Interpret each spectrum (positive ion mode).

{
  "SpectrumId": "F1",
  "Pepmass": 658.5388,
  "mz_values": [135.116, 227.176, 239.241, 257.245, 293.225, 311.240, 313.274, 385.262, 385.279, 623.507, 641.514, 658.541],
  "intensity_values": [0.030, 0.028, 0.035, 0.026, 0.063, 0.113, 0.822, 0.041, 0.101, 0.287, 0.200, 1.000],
  "label": ["", "", "", "", "C22H29+", "", "C19H37O3+", "", "", "", "C41H69O5+ loss of NH3", "C41H72NO5+ precursor"]
}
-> Best ion formula, uncertain: C41H72NO5+. It comes off at 450 s.

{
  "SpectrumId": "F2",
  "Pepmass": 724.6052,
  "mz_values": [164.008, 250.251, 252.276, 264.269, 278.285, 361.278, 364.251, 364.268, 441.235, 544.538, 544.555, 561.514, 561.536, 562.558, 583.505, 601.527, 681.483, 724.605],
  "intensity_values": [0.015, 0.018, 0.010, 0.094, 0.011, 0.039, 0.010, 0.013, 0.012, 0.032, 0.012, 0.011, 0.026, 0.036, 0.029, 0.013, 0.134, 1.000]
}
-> Composition C43H82NO7+; not identified further. It comes off at 428 s.

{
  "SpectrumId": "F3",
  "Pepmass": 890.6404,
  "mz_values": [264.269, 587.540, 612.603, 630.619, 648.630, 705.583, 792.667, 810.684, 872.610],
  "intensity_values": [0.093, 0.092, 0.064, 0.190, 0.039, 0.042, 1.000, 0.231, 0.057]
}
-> Composition C48H92NO11S+; not identified further. It comes off at 406 s.

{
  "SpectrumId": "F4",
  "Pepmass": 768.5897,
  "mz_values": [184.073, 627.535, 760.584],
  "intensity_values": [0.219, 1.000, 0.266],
  "label": ["C5H15NO4P+", "C41H71O4+", ""]
}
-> Ion C44H83NO7P+, likely [M+H]+ of C44H82NO7P; structure open. (p = 0.75). It comes off at 409 s.

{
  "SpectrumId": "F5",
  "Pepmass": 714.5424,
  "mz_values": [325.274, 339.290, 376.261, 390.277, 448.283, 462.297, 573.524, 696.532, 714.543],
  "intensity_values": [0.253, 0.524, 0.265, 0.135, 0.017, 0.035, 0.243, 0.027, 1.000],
  "label": ["C20H37O3+", "C21H39O3+", "", "", "", "C23H45NO6P+", "C38H69O3+", "C40H75NO6P+ loss of H2O", "C40H77NO7P+ precursor"]
}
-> Best ion formula, uncertain: C40H77NO7P+. It comes off at 420 s.

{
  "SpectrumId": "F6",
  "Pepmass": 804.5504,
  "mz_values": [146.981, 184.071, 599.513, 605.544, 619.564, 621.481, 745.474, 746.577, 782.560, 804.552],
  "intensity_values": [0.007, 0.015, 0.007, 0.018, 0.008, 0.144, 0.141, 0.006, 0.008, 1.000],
  "label": ["C2H5NaO4P+", "", "", "", "", "", "C41H71NaO8P+ loss of C3H9N", "", "", "C44H80NNaO8P+ precursor"]
}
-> Ion C44H80NNaO8P+, likely [M+Na]+ of C44H80NO8P; structure open. (p = 0.72). It comes off at 383 s.

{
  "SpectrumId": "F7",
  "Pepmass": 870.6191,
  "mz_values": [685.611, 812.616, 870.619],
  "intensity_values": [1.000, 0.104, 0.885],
  "label": ["C45H81O4+", "C46H87NO8P+ loss of C2H2O2", "C48H89NO10P+ precursor"]
}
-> Tentatively the lipid PS 42:3 (C48H88NO10P, [M+H]+). (p = 0.51). It comes off at 432 s.

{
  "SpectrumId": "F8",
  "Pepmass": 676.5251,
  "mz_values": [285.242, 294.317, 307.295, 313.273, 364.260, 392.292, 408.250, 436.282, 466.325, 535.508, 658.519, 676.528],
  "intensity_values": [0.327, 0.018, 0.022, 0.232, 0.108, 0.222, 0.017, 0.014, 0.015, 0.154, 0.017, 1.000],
  "label": ["C17H33O3+", "C20H40N+", "", "C19H37O3+", "C18H39NO4P+", "C20H43NO4P+", "C19H39NO6P+", "C21H43NO6P+", "", "C35H67O3+", "C37H73NO6P+ loss of H2O", "C37H75NO7P+ precursor"]
}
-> Tentatively the lipid PE O-32:1 (C37H74NO7P, [M+H]+). (p = 0.59). It comes off at 430 s.

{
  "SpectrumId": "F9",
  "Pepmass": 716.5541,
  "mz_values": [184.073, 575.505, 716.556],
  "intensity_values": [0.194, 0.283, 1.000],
  "label": ["C5H15NO4P+", "C37H67O4+", "C40H79NO7P+ precursor"]
}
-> Ion C40H79NO7P+, likely [M+H]+ of C40H78NO7P; structure open. Likely class: Glycerophospholipids. (p = 0.85). It comes off at 397 s.

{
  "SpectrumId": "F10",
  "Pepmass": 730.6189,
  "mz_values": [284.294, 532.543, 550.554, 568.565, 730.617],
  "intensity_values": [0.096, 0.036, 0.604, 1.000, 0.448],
  "label": ["C18H38NO+", "", "C36H72NO2+", "C36H74NO3+", "C42H84NO8+ precursor"]
}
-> Likely the lipid HexCer 36:0;O2 (C42H83NO8, [M+H]+). (p = 0.81). It comes off at 422 s.

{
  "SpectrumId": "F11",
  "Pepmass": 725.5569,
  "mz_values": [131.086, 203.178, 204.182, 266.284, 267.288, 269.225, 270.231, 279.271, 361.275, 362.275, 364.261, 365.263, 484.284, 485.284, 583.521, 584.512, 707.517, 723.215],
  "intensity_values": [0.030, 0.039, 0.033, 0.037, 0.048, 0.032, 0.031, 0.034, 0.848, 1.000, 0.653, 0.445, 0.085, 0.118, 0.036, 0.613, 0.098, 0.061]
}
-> Formula candidates: C41H78N2O6P+ (score 0.31, explains 76%). It comes off at 407 s.

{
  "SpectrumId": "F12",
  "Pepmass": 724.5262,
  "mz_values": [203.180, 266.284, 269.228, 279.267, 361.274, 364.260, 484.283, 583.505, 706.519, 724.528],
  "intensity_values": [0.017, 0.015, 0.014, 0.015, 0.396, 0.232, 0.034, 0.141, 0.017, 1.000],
  "label": ["C15H23+", "", "", "", "C23H37O3+", "C18H39NO4P+", "C25H43NO6P+", "C39H67O3+", "C41H73NO6P+ loss of H2O", "C41H75NO7P+ precursor"]
}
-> Tentatively the lipid PE O-36:5 (C41H74NO7P, [M+H]+). (p = 0.59). It comes off at 407 s.

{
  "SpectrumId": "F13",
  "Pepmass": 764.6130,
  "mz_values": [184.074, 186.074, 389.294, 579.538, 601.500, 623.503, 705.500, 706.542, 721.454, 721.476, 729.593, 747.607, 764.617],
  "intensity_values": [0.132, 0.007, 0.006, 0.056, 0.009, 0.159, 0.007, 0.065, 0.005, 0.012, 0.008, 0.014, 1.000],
  "label": ["C5H15NO4P+", "", "", "C40H69NO+•", "", "C34H72O7P+", "", "", "", "", "", "", "C42H87NO8P+ precursor"]
}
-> Tentatively the lipid PC O-34:0;O (C42H86NO8P, [M+H]+). (p = 0.62). It comes off at 398 s.

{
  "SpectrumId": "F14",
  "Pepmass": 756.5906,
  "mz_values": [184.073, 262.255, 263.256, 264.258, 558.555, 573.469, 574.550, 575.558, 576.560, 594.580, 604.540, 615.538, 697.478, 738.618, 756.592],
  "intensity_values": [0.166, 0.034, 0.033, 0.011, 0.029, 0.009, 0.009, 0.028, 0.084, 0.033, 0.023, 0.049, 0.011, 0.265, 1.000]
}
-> Best ion formula, uncertain: C43H83NO7P+. It comes off at 420 s.

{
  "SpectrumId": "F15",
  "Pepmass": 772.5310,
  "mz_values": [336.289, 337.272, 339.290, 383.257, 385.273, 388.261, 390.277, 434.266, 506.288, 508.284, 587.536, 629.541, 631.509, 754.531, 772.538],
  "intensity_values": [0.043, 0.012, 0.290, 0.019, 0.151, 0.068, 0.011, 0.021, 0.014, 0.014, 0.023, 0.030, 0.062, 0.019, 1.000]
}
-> Losses from the precursor: C2H8NO4P to 631.509. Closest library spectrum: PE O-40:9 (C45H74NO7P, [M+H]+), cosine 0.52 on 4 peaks; too weak to name it. It comes off at 381 s.

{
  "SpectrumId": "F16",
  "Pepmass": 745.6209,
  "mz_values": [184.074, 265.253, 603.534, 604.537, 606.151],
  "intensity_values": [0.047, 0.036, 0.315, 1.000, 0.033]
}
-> Best ion formula, uncertain: C42H86N2O6P+. It comes off at 420 s.

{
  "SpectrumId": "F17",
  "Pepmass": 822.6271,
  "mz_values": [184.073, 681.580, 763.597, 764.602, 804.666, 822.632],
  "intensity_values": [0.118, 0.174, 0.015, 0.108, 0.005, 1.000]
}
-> Best ion formula, uncertain: C48H87NO7P+. The selected precursor is its M+2 isotope peak. (p = 0.50). It comes off at 441 s.

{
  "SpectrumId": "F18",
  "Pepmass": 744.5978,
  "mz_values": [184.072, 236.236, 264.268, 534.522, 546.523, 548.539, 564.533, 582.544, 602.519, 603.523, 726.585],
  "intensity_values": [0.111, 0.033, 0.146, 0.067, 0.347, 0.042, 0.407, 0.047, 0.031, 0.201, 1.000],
  "label": ["C9H12O4+•", "", "C18H34N+", "C35H68NO2+", "C36H68NO2+", "C36H70NO2+", "C36H70NO3+", "C36H72NO4+", "", "", "C42H80NO8+ loss of H2O"]
}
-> Tentatively the lipid HexCer 36:1;O3 (C42H81NO9, [M+H]+). (p = 0.54). It comes off at 400 s.

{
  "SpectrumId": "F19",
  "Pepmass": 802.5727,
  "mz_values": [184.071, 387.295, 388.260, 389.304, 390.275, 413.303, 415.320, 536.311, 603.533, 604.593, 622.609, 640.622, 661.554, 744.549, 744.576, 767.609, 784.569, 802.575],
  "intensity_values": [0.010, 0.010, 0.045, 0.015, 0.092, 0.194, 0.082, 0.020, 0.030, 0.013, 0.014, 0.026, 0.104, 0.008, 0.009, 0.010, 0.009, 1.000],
  "label": ["", "", "C20H39NO4P+", "C25H41O3+", "C20H41NO4P+", "", "C27H43O3+", "C29H47NO6P+", "C39H71O4+", "", "", "", "C45H73O3+", "", "", "", "", "C47H81NO7P+ precursor"]
}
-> Best ion formula, uncertain: C47H81NO7P+. (p = 0.81). It comes off at 423 s.

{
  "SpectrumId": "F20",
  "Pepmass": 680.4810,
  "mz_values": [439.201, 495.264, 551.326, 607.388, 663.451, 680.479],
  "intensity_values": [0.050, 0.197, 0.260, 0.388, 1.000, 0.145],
  "label": ["C26H32O4P+", "C30H40O4P+", "C34H48O4P+", "C38H56O4P+ loss of C4H11N", "C42H64O4P+ loss of NH3", "C42H67NO4P+ precursor"]
}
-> Likely Tris(2,4-di-tert-butylphenyl)phosphate, CC(C)(C)c1ccc(OP(=O)(Oc2ccc(C(C)(C)C)cc2C(C)(C)C)Oc2ccc(C(C)(C)C)cc2C(C)(C)C)c(C(C)(C)C)c1 or a close isomer (C42H63O4P, [M+NH4]+). Likely class: Organic phosphoric acids and derivatives. (p = 0.78). It comes off at 455 s.
Ranked candidates for C42H63O4P [M+NH4]+: Tris(2,4-di-tert-butylphenyl)phosphate, CC(C)(C)c1ccc(OP(=O)(Oc2ccc(C(C)(C)C)cc2C(C)(C)C)Oc2ccc(C(C)(C)C)cc2C(C)(C)C)c(C(C)(C)C)c1 0.44; tris(3,5-ditert-butylphenyl) phosphate, CC(C)(C)c1cc(OP(=O)(Oc2cc(C(C)(C)C)cc(C(C)(C)C)c2)Oc2cc(C(C)(C)C)cc(C(C)(C)C)c2)cc(C(C)(C)C)c1 0.04; not listed 0.52

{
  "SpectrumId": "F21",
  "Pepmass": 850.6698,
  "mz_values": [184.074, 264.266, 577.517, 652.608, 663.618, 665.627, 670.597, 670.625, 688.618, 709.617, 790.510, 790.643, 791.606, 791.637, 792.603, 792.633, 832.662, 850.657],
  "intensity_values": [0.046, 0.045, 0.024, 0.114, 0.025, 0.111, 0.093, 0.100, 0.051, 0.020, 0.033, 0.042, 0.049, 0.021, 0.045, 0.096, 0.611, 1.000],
  "label": ["", "", "", "", "", "", "C40H80NO6+", "C48H80N+", "", "", "", "", "C47H83O9+ loss of C3H9N", "", "", "C47H86NO8+ loss of C3H6O", "C50H90NO8+ loss of H2O", ""]
}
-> Likely the lipid HexCer 44:4;O3 (C50H91NO9, [M+H]+). (p = 0.85). It comes off at 452 s.

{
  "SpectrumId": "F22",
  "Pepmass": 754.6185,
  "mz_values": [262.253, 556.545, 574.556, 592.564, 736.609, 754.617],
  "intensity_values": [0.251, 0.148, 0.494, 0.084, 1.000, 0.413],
  "label": ["C18H32N+", "C38H70NO+", "C38H72NO2+", "C38H74NO3+", "C44H82NO7+ loss of H2O", "C44H84NO8+ precursor"]
}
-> Tentatively the lipid HexCer 38:2;O2 (C44H83NO8, [M+H]+). (p = 0.65). It comes off at 418 s.

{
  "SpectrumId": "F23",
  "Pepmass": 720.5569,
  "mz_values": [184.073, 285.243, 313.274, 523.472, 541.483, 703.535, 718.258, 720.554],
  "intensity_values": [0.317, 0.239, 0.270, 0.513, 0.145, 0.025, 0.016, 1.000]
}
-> Formula candidates: C39H79NO8P+ (score 0.23, explains 91%). It comes off at 390 s.

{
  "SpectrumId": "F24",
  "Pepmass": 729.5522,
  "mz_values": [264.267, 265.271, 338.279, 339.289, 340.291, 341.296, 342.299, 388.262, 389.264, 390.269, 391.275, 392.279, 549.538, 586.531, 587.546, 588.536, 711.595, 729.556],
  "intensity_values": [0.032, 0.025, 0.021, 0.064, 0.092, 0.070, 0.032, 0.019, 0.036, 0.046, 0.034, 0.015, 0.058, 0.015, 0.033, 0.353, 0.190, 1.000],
  "label": ["C18H34N+", "", "", "C21H39O3+", "", "", "", "", "", "", "", "", "", "C35H73NO3P+", "", "C38H70NO3+", "", "C40H78N2O7P+ precursor"]
}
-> Best ion formula, uncertain: C40H78N2O7P+. It comes off at 418 s.

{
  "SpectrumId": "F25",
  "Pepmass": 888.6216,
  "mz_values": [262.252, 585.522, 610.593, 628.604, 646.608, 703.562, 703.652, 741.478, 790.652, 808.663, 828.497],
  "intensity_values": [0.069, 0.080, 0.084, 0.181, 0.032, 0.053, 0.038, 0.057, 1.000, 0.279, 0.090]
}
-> Composition C48H90NO11S+; not identified further. It comes off at 384 s.

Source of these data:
Source: Mus musculus
Time: 24 weeks of age
Treatment: control diet
Material: sciatic nerve
Strain: C57BL/6
Dataset: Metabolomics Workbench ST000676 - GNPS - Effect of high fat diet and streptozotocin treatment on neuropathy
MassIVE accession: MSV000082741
